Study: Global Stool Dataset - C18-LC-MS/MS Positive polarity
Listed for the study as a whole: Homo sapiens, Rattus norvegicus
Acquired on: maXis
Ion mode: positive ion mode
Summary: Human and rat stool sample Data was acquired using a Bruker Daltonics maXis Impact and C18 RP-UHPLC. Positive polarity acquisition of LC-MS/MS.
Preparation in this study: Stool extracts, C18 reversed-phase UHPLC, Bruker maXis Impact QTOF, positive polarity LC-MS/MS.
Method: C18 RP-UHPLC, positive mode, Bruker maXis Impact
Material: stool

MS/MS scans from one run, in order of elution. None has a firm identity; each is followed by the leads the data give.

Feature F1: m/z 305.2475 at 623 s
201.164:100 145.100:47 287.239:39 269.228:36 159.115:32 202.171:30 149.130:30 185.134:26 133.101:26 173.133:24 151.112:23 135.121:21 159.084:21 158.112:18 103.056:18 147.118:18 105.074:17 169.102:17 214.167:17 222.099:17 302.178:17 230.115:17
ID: Ion formula C20H33O2+; adduct and structure open. Much of the strong signal is not assigned to this ion.

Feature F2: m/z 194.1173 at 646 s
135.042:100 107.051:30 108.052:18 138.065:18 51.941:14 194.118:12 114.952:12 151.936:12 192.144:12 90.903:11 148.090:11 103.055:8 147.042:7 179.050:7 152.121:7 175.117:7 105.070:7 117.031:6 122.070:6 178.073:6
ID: Ion formula C11H16NO2+; adduct and structure open. This scan alone may not settle the call. Much of the strong signal is not assigned to this ion.

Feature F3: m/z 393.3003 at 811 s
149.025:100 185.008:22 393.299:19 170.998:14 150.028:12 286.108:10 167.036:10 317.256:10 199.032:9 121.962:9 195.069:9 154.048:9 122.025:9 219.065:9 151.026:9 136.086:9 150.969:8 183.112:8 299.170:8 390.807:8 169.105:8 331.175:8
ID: Tentative composition C24H41O4+. This scan alone may not settle the call. Much of the strong signal is not assigned to this ion.

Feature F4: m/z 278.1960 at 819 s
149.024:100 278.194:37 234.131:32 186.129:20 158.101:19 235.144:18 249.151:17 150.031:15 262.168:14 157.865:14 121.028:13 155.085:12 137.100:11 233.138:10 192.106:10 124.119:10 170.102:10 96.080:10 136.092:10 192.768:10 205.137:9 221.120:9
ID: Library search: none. Formula: undetermined. Neutral losses: C2H7N to 233.138.
